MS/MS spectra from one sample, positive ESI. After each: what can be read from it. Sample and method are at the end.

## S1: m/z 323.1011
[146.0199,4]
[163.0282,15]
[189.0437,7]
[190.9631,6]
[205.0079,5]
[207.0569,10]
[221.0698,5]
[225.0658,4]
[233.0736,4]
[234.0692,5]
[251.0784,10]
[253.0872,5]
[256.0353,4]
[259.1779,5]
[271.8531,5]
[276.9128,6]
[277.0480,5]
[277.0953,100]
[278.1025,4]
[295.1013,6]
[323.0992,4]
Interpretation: Likely metal adduct ion. It comes off at 1.9 min.

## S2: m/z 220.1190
[90.0538,30] [C3H8NO2+]
[91.9556,6]
[98.0244,8] [C4H4NO2+]
[103.0778,9]
[109.0205,7]
[116.0038,5]
[124.0756,7] [C7H10NO+]
[135.0417,6]
[142.0909,9]
[161.0981,6]
[202.1076,18] [C9H16NO4+]
[210.8986,5]
[217.1178,6]
[220.1161,100] [precursor]
Interpretation: Tentatively pantothenic acid, CC(C)(CO)C(O)C(=O)NCCC(=O)O or a related isomer (C9H17NO5, [M+H]+). It comes off at 0.9 min.
Structure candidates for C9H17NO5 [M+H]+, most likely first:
pantothenic acid, CC(C)(CO)C(O)C(=O)NCCC(=O)O: 43%
none of these: 57%

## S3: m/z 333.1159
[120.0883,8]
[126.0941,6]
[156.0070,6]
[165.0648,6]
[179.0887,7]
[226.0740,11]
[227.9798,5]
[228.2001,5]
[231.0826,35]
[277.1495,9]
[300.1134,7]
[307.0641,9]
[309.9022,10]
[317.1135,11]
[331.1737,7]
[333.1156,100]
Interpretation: Tentative composition C12H22NaO9+. A better scan would help confirm this. It comes off at 2.1 min.

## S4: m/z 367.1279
[145.0153,14]
[163.0305,10]
[189.0428,24] [C10H7NO3+•]
[207.0506,10]
[231.0450,4] [C13H8FO3+]
[233.0681,21]
[251.0809,11]
[277.0935,23] [C15H12F3N2+]
[278.1004,7] [C12H15F3NO3+]
[295.1075,5]
[303.7502,4]
[305.1653,4]
[321.1220,100] [C17H16F3N2O+]
[322.1277,15]
[326.8460,4]
[328.0033,4]
[343.3743,5]
[365.1192,4]
[365.1797,5]
Interpretation: Likely formula C18H17F3N2O3 ([M+H]+, ion C18H18F3N2O3+). A better scan would help confirm this. It comes off at 2.2 min.
Structure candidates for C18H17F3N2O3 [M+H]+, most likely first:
Ridogrel, O=C(O)CCCCON=C(c1cccnc1)c1cccc(C(F)(F)F)c1: 25%
none of these: 75%

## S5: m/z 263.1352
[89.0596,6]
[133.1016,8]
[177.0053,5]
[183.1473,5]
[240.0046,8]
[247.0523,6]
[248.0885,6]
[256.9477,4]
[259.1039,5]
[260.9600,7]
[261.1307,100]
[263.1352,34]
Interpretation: Tentative composition C12H20N2NaO3+. This ion alone may not settle the call. It comes off at 1.8 min.

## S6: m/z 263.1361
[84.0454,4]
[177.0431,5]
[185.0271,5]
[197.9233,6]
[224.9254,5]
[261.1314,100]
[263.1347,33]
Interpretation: Tentative composition C12H20N2NaO3+. This ion alone may not settle the call. It comes off at 1.8 min.

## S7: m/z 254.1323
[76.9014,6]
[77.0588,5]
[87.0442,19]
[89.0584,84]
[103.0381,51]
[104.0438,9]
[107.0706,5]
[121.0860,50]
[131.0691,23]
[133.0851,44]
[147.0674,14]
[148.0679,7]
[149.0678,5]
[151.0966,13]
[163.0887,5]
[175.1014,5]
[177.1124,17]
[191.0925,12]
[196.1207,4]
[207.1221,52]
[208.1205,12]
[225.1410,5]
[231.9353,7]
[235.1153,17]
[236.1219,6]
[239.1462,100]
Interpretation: Small ions: 103.0381 C4H7O3+. It comes off at 1.9 min.

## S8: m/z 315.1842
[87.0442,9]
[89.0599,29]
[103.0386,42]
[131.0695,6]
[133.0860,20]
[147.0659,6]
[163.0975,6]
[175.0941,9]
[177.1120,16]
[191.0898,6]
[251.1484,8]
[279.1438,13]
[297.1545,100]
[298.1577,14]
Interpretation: Probably not a sample metabolite as such: magnesium adduct ion, MgC15H31O3S+. It comes off at 2.2 min.

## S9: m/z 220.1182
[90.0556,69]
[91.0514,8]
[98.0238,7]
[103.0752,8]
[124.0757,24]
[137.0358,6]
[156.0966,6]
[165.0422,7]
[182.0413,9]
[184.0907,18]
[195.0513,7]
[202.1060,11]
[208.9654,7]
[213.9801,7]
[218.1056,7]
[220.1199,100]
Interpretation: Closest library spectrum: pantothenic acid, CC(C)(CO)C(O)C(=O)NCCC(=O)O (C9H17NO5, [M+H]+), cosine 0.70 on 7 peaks; too weak to name it. Ranked ion formulas (unconfirmed): C9H18NO5+ 0.89. The first would be C9H17NO5 as [M+H]+. If C9H18NO5+: fragment formulas: 202.1060 C9H16NO4+, 124.0757 C7H10NO+, 103.0752 C5H11O2+, 98.0238 C4H4NO2+, 90.0556 C3H8NO2+. It comes off at 0.9 min.

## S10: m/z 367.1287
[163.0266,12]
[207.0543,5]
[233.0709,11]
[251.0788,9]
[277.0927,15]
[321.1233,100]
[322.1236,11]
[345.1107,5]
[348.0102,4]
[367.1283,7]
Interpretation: Tentative composition C18H18F3N2O3+. A better scan would help confirm this. It comes off at 2.2 min.

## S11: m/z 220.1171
[90.0554,35] [C3H8NO2+]
[112.0778,7]
[116.0365,12]
[133.9335,9]
[149.0119,7]
[157.0129,8]
[160.0943,12]
[166.0881,5]
[170.9714,6]
[184.0968,31] [C9H14NO3+]
[186.1019,5]
[202.1080,32] [C9H16NO4+]
[215.0617,8]
[220.1179,100] [precursor]
Interpretation: Tentatively pantothenic acid, CC(C)(CO)C(O)C(=O)NCCC(=O)O or a related isomer (C9H17NO5, [M+H]+). It comes off at 0.9 min.
Structure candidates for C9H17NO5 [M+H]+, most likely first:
pantothenic acid, CC(C)(CO)C(O)C(=O)NCCC(=O)O: 43%
none of these: 57%

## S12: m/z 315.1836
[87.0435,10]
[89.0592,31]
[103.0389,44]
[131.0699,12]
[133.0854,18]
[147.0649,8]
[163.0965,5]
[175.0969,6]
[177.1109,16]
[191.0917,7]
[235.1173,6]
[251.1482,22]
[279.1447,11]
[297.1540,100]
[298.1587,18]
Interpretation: Probably not a sample metabolite as such: magnesium adduct ion, MgC15H31O3S+. It comes off at 2.2 min.

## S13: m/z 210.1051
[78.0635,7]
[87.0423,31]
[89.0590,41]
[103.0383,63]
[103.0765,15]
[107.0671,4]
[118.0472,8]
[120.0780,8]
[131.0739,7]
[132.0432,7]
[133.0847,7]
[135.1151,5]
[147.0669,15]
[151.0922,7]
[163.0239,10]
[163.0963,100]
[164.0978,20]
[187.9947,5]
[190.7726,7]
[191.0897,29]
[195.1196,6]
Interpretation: No confident match or formula. It comes off at 0.9 min.

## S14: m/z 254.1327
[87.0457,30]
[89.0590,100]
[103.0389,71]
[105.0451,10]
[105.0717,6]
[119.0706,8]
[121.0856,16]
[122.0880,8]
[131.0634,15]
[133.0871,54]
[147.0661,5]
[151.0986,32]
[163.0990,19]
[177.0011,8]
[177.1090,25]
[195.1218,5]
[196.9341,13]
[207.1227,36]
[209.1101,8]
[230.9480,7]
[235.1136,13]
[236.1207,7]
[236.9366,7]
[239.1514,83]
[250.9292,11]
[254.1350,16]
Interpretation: Small ions: 121.0856 C5H13O3+, 103.0389 C4H7O3+, 89.0590 C4H9O2+. It comes off at 1.8 min.

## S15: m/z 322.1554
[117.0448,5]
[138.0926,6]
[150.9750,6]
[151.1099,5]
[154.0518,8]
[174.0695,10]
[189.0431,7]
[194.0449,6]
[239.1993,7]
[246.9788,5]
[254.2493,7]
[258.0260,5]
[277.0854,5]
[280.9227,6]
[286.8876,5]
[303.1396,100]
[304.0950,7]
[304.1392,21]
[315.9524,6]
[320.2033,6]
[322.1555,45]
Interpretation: Tentative composition C19H20N3O2+. A better scan would help confirm this. It comes off at 2.0 min.

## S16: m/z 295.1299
[84.0457,15]
[87.0440,12] [C4H7O2+]
[89.0569,14]
[97.0642,10] [C6H9O+]
[111.1141,12]
[113.0613,8]
[120.0807,93] [C8H10N+]
[130.0519,10] [C8H6N2+•]
[166.0863,100] [C9H12NO2+]
[167.0908,10]
[177.1120,8]
[180.0376,6]
[187.0723,11]
[189.1192,8]
[196.9971,8]
[198.9913,10]
[232.1036,19]
[233.0939,8]
[235.1259,14]
[236.9611,10]
[250.9424,7]
[257.2240,9]
[261.1145,7]
[276.8898,9]
Interpretation: Tentatively Glutamylphenylalanine, NC(CCC(=O)NC(Cc1ccccc1)C(=O)O)C(=O)O or a related isomer (C14H18N2O5, [M+H]+). Class: Carboxylic acids and derivatives. It comes off at 2.1 min.
Structure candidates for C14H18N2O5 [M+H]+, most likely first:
Glutamylphenylalanine, NC(CCC(=O)NC(Cc1ccccc1)C(=O)O)C(=O)O: 43%
none of these: 57%

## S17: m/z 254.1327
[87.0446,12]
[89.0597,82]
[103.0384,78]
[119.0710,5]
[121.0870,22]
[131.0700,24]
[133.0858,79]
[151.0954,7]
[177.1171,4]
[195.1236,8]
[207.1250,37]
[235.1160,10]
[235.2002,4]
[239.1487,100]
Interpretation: Small ions: 103.0384 C4H7O3+, 89.0597 C4H9O2+. It comes off at 1.9 min.

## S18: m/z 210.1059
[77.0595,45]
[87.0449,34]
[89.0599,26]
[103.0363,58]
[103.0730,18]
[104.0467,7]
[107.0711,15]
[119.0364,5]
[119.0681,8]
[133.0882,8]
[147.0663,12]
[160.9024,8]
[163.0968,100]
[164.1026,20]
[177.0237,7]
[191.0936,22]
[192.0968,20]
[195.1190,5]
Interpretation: No confident match or formula. It comes off at 0.9 min.

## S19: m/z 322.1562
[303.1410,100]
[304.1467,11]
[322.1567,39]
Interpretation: Tentative composition C19H20N3O2+. A better scan would help confirm this. It comes off at 2.0 min.

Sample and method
Source: Homo sapiens
Mass spectrometer: maXis impact HD
Method: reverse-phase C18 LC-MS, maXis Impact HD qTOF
Extract: 90% ethanol-water
Material: stool (fecal swab)
Data set: American Gut Phase 1 - Metabolomics
Accession: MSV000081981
